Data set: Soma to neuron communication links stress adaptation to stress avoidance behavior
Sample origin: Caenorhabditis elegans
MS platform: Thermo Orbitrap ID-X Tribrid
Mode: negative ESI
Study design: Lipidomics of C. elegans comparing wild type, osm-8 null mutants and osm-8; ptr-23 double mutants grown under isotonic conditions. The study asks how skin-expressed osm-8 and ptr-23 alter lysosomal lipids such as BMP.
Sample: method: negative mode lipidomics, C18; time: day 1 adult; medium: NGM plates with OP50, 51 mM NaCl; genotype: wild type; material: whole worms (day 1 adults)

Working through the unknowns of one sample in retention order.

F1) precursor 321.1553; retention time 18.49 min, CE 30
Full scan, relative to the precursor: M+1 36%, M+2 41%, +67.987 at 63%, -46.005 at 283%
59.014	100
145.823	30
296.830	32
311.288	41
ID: Best ion formula, uncertain: C14H25O8-. Much of the strong signal is not assigned to this ion.

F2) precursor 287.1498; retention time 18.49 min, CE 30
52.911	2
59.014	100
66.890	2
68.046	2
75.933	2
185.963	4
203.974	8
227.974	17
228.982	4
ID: Best ion formula, uncertain: C14H23O6-. The spectrum may be mixed.
Assigned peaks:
59.014 C2H3O2-

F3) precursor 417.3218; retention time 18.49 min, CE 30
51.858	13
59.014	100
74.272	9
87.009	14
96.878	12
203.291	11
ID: Composition C23H45O6-; not identified further. The spectrum may be mixed.
Assigned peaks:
59.014 C2H3O2-
87.009 C3H3O3-

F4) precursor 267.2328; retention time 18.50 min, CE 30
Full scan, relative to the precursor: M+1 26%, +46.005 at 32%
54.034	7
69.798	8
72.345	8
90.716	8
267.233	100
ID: Composition C17H31O2-; not identified further. Possibly formed in the source.

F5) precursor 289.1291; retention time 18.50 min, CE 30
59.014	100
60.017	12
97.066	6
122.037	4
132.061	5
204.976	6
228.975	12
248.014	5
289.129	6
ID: Best ion formula, uncertain: C13H21O7-. A better scan would help confirm this. The spectrum may be mixed.
Assigned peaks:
59.014 C2H3O2-
97.066 C6H9O- loss of C7H12O6
289.129 C13H21O7- (precursor)

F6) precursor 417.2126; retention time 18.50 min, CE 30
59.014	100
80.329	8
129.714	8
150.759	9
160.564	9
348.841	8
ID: Composition C20H33O9-; not identified further. A better scan would help confirm this. The spectrum may be mixed.
Assigned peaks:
59.014 C2H3O2-

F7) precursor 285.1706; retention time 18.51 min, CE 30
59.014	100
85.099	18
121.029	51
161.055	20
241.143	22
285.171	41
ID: Best ion formula, uncertain: C15H25O5-. The spectrum may be mixed.
Assigned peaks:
59.014 C2H3O2-
121.029 C7H5O2- loss of C8H20O3
285.171 C15H25O5- (precursor)

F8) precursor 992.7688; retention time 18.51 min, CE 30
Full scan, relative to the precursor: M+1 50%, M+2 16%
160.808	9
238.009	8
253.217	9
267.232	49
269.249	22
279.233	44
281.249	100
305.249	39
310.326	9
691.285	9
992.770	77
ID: C58H107NO9P-; most likely C58H108NO9P as [M-H]-. No structure assigned. Likely class: Glycerophospholipids.
Assigned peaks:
253.217 C16H29O2-
267.232 C17H31O2-
269.249 C17H33O2-
279.233 C18H31O2-
281.249 C18H33O2-
305.249 C20H33O2-
992.770 C58H107NO9P- (precursor)
Possible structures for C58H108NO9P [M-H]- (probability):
CCCCCC=CCC=CCC=CCCCCCCC(=O)OC(COC(=O)CCCCCCCCCCCCCCCC)COP(=O)(O)OCCNC(=O)CCCCCCCCCCCCCCC: 14%
CCC=CCC=CCC=CCCCCCCCC(=O)NCCOP(=O)(O)OCC(COC(=O)CCCCCCCCCCCCCCCC)OC(=O)CCCCCCCCCCCCCCCCC: 8%
CCCCCC=CCC=CCC=CCCCCCCC(=O)OCC(COP(=O)(O)OCCNC(=O)CCCCCCCCCCCCCCC)OC(=O)CCCCCCCCCCCCCCCC: 7%
not listed: 71%
